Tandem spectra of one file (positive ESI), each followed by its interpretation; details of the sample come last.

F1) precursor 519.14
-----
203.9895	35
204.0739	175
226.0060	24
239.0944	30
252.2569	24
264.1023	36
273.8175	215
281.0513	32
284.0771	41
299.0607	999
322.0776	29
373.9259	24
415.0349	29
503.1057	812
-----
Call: Reads as siloxane background ion. Eluted at 32.2 min.

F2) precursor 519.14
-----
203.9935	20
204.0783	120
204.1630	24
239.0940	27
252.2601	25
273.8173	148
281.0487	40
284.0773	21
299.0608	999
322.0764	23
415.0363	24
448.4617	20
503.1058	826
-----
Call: Reads as siloxane background ion. Eluted at 32.3 min.

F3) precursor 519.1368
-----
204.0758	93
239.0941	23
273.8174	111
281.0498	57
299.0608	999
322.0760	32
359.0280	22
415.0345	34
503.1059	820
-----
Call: Reads as siloxane background ion. Eluted at 32.4 min.

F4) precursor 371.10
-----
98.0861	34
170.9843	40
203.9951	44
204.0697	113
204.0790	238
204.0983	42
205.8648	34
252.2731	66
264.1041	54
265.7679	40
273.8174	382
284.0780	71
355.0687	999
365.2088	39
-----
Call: Reads as siloxane background ion. A better scan would help confirm this. Eluted at 33.5 min.

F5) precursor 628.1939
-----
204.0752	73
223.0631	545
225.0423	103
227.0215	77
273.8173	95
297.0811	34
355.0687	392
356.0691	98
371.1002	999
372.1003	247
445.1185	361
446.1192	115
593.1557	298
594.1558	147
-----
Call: Reads as siloxane background ion. A better scan would help confirm this. Eluted at 33.5 min.

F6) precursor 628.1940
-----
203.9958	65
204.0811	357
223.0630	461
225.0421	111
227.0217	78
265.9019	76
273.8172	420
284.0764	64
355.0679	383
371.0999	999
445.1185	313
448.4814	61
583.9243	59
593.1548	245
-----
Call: Reads as siloxane background ion. A better scan would help confirm this. Eluted at 33.6 min.

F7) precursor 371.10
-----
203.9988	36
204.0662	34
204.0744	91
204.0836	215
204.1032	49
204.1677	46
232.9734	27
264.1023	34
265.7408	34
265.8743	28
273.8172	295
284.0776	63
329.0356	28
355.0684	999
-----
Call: Reads as siloxane background ion. Eluted at 33.6 min.

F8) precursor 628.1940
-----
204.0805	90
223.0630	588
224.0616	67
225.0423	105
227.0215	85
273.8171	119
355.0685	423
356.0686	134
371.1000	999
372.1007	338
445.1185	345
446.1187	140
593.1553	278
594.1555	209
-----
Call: Reads as siloxane background ion. A better scan would help confirm this. Eluted at 33.6 min.

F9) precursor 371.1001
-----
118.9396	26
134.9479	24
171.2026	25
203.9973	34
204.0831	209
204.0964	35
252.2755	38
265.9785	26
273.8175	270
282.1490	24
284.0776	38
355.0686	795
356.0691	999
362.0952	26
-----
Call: Reads as siloxane background ion. A better scan would help confirm this. Eluted at 33.7 min.

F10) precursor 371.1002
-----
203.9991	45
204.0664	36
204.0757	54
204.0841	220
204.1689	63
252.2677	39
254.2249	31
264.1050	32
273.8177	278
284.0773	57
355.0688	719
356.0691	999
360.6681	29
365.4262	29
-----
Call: Reads as siloxane background ion. A better scan would help confirm this. Eluted at 33.8 min.

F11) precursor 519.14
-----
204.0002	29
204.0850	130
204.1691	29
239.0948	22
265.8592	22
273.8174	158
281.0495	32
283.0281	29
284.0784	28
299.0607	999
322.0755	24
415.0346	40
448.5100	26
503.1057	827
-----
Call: Reads as siloxane background ion. Eluted at 34.0 min.

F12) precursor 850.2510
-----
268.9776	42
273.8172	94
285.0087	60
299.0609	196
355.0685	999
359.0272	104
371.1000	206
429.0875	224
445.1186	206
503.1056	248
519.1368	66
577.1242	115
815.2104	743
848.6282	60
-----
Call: Reads as siloxane background ion. Eluted at 34.0 min.

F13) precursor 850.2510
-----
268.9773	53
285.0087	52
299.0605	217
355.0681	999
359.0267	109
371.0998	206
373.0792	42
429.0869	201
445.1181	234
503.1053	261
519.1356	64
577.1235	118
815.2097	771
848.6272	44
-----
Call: Reads as siloxane background ion. Eluted at 34.0 min.

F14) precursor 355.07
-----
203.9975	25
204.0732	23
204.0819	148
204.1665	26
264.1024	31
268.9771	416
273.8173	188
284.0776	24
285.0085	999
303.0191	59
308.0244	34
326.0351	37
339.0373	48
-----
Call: Reads as siloxane background ion. Eluted at 34.0 min.

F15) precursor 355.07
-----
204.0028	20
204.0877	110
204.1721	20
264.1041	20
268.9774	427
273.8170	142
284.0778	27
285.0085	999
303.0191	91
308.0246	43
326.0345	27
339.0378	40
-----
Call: Reads as siloxane background ion. Eluted at 34.1 min.

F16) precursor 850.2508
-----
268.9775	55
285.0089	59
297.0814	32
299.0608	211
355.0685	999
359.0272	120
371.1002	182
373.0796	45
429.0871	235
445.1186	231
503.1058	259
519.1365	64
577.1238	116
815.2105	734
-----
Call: Reads as siloxane background ion. Eluted at 34.1 min.

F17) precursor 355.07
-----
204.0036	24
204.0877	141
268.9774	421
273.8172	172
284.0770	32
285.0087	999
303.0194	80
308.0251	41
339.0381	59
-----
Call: Reads as siloxane background ion. Eluted at 34.1 min.

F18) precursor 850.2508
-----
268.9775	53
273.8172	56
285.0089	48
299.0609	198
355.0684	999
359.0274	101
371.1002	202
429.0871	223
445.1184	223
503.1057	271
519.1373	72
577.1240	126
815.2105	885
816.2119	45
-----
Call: Reads as siloxane background ion. Eluted at 34.1 min.

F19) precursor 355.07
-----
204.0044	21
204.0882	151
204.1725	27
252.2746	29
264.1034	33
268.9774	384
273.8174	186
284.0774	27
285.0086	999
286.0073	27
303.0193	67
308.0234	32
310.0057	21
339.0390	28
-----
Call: Reads as siloxane background ion. Eluted at 34.2 min.

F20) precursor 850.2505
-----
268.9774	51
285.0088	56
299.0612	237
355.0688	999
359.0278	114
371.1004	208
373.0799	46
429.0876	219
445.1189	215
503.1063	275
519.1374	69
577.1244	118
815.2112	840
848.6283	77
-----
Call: Reads as siloxane background ion. Eluted at 34.2 min.

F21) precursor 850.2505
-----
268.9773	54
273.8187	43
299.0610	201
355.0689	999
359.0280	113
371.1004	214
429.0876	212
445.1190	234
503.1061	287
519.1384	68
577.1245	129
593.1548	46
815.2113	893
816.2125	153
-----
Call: Reads as siloxane background ion. Eluted at 34.2 min.

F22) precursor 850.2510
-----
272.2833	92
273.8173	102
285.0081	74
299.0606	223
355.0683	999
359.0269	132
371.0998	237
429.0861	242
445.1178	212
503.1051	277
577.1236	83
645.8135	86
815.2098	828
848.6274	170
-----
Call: Reads as siloxane background ion. Eluted at 34.3 min.

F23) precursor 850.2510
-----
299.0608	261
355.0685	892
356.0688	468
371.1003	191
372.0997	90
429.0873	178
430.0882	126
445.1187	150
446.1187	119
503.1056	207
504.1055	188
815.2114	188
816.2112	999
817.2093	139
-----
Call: Reads as siloxane background ion. A better scan would help confirm this. Eluted at 34.3 min.

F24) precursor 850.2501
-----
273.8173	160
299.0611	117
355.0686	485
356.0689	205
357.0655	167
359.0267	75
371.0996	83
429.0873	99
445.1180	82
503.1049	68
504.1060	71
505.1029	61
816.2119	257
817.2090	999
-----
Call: Reads as siloxane background ion. A better scan would help confirm this. Eluted at 34.4 min.

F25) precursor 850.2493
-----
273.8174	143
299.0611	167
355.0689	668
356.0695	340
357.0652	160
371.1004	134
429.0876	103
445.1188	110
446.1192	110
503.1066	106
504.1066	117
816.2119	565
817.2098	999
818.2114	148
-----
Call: Reads as siloxane background ion. A better scan would help confirm this. Eluted at 34.5 min.

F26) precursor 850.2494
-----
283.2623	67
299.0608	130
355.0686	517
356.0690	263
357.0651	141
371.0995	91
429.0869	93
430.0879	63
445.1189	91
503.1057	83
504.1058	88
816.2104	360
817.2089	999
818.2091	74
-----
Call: Reads as siloxane background ion. A better scan would help confirm this. Eluted at 34.5 min.

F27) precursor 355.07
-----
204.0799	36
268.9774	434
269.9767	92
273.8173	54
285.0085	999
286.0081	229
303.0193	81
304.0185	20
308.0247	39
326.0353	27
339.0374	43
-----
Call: Reads as siloxane background ion. Eluted at 34.6 min.

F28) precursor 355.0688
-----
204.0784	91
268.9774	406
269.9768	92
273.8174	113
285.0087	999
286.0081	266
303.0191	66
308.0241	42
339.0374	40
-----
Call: Reads as siloxane background ion. Eluted at 34.7 min.

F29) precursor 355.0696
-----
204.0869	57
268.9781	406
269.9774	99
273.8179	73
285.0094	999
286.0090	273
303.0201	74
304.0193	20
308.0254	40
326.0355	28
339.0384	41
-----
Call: Reads as siloxane background ion. Eluted at 34.7 min.

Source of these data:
Study organism: Bacteria
MS platform: LTQ Orbitrap
Study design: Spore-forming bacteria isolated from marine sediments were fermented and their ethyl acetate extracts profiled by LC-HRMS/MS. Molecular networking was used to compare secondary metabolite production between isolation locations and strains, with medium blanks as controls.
Material: fermentation extract (cells and resin, ethyl acetate)
Medium: ISP-2 broth with sea salt
Strain: isolate KP137
Method: LTQ Orbitrap positive mode
Study: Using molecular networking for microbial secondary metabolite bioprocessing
